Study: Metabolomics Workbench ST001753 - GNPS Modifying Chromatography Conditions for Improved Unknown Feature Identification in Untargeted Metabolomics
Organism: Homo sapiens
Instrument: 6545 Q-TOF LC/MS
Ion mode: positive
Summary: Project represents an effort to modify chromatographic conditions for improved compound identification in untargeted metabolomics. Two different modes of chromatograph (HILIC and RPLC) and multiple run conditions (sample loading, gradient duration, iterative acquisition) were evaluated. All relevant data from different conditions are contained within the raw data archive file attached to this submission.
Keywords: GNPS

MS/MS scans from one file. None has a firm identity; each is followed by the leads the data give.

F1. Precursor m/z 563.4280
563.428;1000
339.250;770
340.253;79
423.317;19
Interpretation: Ion formula probably C32H60NaO6+.
Peak assignments: 563.428 C32H60NaO6+ precursor | 339.250 C18H36NaO4+

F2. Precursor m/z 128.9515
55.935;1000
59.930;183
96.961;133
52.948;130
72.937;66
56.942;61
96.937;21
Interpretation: Reads as inorganic or metal-containing ion.

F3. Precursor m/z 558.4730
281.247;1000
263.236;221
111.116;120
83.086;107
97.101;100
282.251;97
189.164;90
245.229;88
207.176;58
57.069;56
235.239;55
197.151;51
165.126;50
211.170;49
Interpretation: C32H64NO6+; most likely C32H60O6 as [M+NH4]+. No structure assigned.
Peak assignments: 281.247 C18H33O2+ | 263.236 C18H31O+ | 211.170 C13H23O2+ | 189.164 C14H21+ | 165.126 C11H17O+ | 111.116 C8H15+ | 97.101 C7H13+ | 83.086 C6H11+ | 57.069 C4H9+

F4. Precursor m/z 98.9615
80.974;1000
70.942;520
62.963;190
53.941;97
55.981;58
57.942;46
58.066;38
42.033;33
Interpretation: Reads as inorganic or metal-containing ion.

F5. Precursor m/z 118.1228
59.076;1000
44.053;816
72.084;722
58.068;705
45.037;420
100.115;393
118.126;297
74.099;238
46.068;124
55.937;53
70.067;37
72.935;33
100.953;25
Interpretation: Ion formula probably C6H16NO+. This spectrum alone may not be enough to confirm it. Much of the strong signal is not assigned to this ion.

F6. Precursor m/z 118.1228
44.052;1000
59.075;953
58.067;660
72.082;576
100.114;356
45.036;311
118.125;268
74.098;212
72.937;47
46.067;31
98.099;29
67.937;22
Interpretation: Ion formula probably C6H16NO+. This spectrum alone may not be enough to confirm it. Much of the strong signal is not assigned to this ion.

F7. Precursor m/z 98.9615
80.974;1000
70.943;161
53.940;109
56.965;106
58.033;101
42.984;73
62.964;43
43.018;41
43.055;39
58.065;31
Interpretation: Reads as inorganic or metal-containing ion.

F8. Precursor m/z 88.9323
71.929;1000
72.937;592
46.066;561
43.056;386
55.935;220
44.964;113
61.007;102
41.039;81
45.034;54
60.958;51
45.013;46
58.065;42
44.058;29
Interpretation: Reads as iron adduct ion (FeHO2+).

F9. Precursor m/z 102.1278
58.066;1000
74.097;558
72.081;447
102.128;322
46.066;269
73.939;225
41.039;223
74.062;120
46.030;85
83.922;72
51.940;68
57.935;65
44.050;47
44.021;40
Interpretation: Likely Triethylamine, CCN(CC)CC (C6H15N, [M+H]+). Class: Organonitrogen compounds.
Peak assignments: 102.128 C6H16N+ precursor | 74.097 C4H12N+ | 72.081 C4H10N+ | 58.066 C3H8N+ | 44.050 C2H6N+ | 41.039 C3H5+
Candidates for C6H15N [M+H]+, with the chance of each: Triethylamine, CCN(CC)CC (0.79) | something else (0.21)

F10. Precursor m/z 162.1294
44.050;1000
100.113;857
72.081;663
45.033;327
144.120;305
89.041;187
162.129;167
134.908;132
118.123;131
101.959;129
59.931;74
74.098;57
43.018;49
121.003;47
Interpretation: Precursor loses H2O to 144.120. Low-mass fragments fit 44.050 C2H6N+.

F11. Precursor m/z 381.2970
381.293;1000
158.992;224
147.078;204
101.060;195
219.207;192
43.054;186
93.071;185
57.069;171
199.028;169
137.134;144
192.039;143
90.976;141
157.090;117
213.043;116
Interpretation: Low-mass fragments fit 101.060 C5H9O2+, 57.069 C4H9+, 43.054 C3H7+.

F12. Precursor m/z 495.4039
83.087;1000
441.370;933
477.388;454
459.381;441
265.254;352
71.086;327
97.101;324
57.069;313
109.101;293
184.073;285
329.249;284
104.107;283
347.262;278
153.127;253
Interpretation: Ion formula probably C30H55O5+.

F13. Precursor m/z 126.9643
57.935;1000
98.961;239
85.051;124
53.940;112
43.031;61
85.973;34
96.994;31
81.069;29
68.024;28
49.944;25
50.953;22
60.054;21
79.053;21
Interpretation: Reads as inorganic or metal-containing ion.

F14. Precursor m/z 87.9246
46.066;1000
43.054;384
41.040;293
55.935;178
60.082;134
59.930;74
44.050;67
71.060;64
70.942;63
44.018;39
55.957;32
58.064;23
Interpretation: Unassigned.

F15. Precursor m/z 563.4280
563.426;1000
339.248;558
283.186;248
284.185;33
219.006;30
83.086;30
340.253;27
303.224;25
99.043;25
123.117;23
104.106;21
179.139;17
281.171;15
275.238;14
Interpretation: Ion formula probably C32H60NaO6+.
Peak assignments: 563.426 C32H60NaO6+ precursor | 339.248 C18H36NaO4+ | 283.186 C14H28NaO4+ | 123.117 C9H15+ | 99.043 C5H7O2+ | 83.086 C6H11+

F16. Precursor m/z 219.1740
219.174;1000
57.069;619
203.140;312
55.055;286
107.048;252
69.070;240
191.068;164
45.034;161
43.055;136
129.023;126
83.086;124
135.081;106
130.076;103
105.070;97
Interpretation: C15H23O+; most likely C15H22O as [M+H]+. No structure assigned.
Peak assignments: 219.174 C15H23O+ precursor | 135.081 C9H11O+ | 107.048 C7H7O+ | 105.070 C8H9+ | 83.086 C6H11+ | 69.070 C5H9+ | 57.069 C4H9+ | 55.055 C4H7+ | 45.034 C2H5O+ | 43.055 C3H7+

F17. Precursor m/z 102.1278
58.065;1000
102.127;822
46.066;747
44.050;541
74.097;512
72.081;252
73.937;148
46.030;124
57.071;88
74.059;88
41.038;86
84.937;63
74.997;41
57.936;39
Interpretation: Likely Triethylamine, CCN(CC)CC (C6H15N, [M+H]+). Class: Organonitrogen compounds.
Peak assignments: 102.127 C6H16N+ precursor | 74.097 C4H12N+ | 72.081 C4H10N+ | 58.065 C3H8N+ | 46.066 C2H8N+ | 41.038 C3H5+
Candidates for C6H15N [M+H]+, with the chance of each: Triethylamine, CCN(CC)CC (0.80) | something else (0.20)

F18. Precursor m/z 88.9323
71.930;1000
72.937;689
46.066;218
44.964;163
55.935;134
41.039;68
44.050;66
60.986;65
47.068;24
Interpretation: Reads as inorganic or metal-containing ion.

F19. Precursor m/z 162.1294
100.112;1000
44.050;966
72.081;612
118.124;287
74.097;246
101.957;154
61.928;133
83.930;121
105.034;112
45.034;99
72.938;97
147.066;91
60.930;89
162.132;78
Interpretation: Low-mass fragments fit 100.112 C6H14N+, 74.097 C4H12N+, 72.081 C4H10N+, 44.050 C2H6N+.

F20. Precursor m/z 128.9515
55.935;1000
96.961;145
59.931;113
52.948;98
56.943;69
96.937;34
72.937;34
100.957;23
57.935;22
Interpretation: Reads as inorganic or metal-containing ion.

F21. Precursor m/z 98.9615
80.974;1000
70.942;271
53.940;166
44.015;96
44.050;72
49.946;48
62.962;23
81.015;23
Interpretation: Reads as inorganic or metal-containing ion.

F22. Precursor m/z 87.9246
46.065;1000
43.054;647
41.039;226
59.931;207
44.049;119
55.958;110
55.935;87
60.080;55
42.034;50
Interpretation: Precursor loses CO to 59.931.

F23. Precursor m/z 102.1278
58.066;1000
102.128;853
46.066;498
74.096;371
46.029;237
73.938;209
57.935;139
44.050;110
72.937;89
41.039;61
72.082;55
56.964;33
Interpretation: Likely Triethylamine, CCN(CC)CC (C6H15N, [M+H]+).
Peak assignments: 102.128 C6H16N+ precursor | 74.096 C4H12N+ | 72.082 C4H10N+ | 58.066 C3H8N+ | 46.066 C2H8N+ | 44.050 C2H6N+ | 41.039 C3H5+
Candidates for C6H15N [M+H]+, with the chance of each: Triethylamine, CCN(CC)CC (0.79) | something else (0.21)

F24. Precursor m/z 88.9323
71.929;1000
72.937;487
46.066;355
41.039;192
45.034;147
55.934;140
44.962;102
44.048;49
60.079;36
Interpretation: Reads as iron adduct ion (FeHO2+).

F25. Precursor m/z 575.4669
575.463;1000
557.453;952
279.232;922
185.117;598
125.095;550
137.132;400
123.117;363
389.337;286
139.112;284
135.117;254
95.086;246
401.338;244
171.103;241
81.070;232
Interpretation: Ion formula probably C36H63O5+.
Peak assignments: 575.463 C36H63O5+ precursor | 557.453 C36H61O4+ | 401.338 C27H45O2+ | 279.232 C18H31O2+ | 185.117 C10H17O3+ | 139.112 C9H15O+ | 137.132 C10H17+ | 135.117 C10H15+ | 125.095 C8H13O+ | 123.117 C9H15+ | 95.086 C7H11+ | 81.070 C6H9+

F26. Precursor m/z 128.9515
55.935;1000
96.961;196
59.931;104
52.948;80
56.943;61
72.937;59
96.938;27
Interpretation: Reads as inorganic or metal-containing ion.

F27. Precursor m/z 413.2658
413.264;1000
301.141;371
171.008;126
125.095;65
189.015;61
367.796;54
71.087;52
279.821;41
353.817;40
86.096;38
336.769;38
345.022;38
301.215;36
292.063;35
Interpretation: Low-mass fragments fit 86.096 C5H12N+.

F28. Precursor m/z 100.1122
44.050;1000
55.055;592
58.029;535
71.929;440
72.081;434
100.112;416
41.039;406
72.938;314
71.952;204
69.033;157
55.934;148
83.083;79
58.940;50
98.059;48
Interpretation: Ion formula probably C6H14N+. This spectrum alone may not be enough to confirm it.

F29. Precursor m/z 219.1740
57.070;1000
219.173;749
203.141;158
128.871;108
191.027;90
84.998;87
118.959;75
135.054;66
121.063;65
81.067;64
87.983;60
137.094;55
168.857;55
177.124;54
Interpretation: C15H23O+; most likely C15H22O as [M+H]+. No structure assigned.
Peak assignments: 219.173 C15H23O+ precursor | 57.070 C4H9+
